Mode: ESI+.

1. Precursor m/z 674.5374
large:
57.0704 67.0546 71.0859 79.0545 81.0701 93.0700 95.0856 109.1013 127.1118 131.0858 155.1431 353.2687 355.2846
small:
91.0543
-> By mass alone: 95.0856 C7H11+, 81.0701 C6H9+, 71.0859 C5H11+, 67.0546 C5H7+, 57.0704 C4H9+. Formula candidates: C41H72NO6+ (score 0.59, explains 96%). If right, neutral C41H68O6, [M+NH4]+. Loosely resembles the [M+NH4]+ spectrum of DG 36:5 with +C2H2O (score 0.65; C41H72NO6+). RT = 8.1 min

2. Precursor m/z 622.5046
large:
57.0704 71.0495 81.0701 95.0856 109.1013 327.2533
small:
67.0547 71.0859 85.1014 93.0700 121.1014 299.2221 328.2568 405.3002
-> Main product ions: 327.2533 C19H35O4+, 95.0856 C7H11+. Tentative composition C37H68NO6+. RT = 7.8 min

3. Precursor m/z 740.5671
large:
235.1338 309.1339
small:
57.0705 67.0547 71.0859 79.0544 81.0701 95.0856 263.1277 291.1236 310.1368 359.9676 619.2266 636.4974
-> By mass alone: 95.0856 C7H11+, 81.0701 C6H9+, 71.0859 C5H11+, 67.0547 C5H7+, 57.0705 C4H9+. Formula candidates: C42H78NO9+ (score 0.72, explains 69%). If right, neutral C42H77NO9, [M+H]+. RT = 7.3 min

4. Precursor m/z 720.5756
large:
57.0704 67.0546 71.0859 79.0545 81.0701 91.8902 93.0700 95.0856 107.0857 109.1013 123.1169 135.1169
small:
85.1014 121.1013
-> Tentative composition C43H78NO7+. This ion alone may not settle the call. RT = 7.8 min

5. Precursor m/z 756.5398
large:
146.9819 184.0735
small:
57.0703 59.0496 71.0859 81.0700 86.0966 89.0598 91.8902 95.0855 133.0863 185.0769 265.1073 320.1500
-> By mass alone: 95.0855 C7H11+, 89.0598 C4H9O2+, 86.0966 C5H12N+, 59.0496 C3H7O+, 57.0703 C4H9+. RT = 6.7 min

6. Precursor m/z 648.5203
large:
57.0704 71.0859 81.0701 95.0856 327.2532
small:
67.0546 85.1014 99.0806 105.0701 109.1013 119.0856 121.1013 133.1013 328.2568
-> Assigned ions: 327.2532 C19H35O4+, 95.0856 C7H11+, 81.0701 C6H9+, 71.0859 C5H11+, 67.0546 C5H7+, 57.0704 C4H9+. Tentative composition C39H70NO6+. RT = 7.9 min

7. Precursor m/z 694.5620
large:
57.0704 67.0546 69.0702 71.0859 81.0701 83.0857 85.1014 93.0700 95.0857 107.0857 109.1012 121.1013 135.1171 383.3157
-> Tentative composition C41H76NO7+. This ion alone may not settle the call. RT = 7.8 min

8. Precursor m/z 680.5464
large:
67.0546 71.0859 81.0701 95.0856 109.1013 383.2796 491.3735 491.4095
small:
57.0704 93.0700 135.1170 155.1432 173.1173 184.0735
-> Main product ions: 383.2796 C22H39O5+, 109.1013 C8H13+, 67.0546 C5H7+. Tentative composition C40H74NO7+. RT = 7.5 min

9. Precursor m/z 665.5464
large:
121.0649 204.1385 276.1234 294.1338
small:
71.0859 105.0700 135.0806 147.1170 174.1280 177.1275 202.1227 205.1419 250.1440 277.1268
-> By mass alone: 174.1280 C12H16N+, 135.0806 C9H11O+, 121.0649 C8H9O+, 105.0700 C8H9+, 71.0859 C5H11+. RT = 7.1 min

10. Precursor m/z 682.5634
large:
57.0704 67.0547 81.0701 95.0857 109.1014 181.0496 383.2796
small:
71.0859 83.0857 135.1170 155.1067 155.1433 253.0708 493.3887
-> Tentative composition C40H76NO7+. RT = 7.9 min

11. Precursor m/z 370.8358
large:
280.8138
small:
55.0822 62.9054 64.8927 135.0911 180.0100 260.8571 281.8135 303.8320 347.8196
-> Reads as inorganic or metal-containing ion. RT = 8.5 min

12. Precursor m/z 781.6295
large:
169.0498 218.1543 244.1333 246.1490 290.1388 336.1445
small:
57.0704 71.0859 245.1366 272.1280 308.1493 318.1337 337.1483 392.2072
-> By mass alone: 169.0498 C8H9O4+, 71.0859 C5H11+, 57.0704 C4H9+. RT = 7.7 min

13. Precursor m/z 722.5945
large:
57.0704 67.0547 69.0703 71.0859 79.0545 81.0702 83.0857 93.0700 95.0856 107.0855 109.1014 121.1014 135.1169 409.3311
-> Tentative composition C43H80NO7+. RT = 8.0 min

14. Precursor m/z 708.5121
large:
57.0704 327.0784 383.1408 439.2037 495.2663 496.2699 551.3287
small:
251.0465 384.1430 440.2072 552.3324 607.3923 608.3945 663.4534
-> By mass alone: 57.0704 C4H9+. RT = 8.1 min

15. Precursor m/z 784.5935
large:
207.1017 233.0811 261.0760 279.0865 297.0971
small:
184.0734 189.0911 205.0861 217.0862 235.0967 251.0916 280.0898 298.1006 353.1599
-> Unassigned. RT = 7.8 min

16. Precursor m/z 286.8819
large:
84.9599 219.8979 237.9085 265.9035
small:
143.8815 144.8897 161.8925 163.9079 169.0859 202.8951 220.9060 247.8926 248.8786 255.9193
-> Reads as inorganic or metal-containing ion. RT = 8.5 min

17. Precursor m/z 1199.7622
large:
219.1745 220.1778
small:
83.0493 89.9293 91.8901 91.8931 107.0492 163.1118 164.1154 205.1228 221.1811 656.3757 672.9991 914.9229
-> By mass alone: 163.1118 C11H15O+, 107.0492 C7H7O+. RT = 7.2 min

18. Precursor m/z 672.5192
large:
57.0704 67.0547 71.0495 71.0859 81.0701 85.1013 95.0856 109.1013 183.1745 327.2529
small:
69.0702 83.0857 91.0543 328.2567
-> Tentative composition C39H71NNaO6+. This ion alone may not settle the call. RT = 7.7 min

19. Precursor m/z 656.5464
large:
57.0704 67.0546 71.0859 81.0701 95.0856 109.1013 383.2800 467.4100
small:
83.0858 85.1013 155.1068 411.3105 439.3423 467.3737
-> Tentative composition C38H74NO7+. RT = 8.1 min

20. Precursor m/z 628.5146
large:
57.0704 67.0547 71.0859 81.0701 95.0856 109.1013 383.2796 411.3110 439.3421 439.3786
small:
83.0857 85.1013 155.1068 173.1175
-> Tentative composition C36H70NO7+. RT = 7.3 min

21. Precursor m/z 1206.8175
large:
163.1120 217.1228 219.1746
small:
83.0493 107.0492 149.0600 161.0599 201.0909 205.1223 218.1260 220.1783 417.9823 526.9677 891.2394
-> By mass alone: 163.1120 C11H15O+, 107.0492 C7H7O+. RT = 7.5 min

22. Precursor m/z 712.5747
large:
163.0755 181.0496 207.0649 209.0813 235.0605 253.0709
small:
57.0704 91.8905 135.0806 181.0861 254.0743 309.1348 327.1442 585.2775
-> By mass alone: 135.0806 C9H11O+, 57.0704 C4H9+. RT = 8.0 min

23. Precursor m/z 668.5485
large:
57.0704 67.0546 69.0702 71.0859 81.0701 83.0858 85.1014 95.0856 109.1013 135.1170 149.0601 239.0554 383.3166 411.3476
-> Tentative composition C39H74NO7+. This ion alone may not settle the call. RT = 7.7 min

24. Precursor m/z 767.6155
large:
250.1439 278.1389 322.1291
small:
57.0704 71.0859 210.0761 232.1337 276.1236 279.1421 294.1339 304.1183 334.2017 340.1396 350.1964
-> Tentative composition C47H84NaO6+. This ion alone may not settle the call. Much of the strong signal is not assigned to this ion. RT = 7.7 min

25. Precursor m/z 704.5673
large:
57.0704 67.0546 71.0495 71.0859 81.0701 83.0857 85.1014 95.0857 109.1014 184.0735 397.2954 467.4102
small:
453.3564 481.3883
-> By mass alone: 109.1014 C8H13+, 95.0857 C7H11+, 71.0859 C5H11+, 67.0546 C5H7+, 57.0704 C4H9+. RT = 7.6 min

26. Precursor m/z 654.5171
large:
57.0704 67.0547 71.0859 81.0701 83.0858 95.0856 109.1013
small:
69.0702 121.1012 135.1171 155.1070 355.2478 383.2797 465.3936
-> By mass alone: 109.1013 C8H13+, 95.0856 C7H11+, 81.0701 C6H9+, 67.0547 C5H7+, 57.0704 C4H9+. RT = 7.4 min

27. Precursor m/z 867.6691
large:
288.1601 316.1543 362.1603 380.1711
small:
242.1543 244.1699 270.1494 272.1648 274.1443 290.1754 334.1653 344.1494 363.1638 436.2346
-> No confident match or formula. RT = 7.5 min

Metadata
Sample origin: Mus musculus
Mass spectrometer: Q Exactive
Study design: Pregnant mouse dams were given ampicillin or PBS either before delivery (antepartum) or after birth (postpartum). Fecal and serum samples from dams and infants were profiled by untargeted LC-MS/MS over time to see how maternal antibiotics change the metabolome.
Method: C18 positive mode DDA Q Exactive
Project: Maternal Infant Mouse Antibiotics
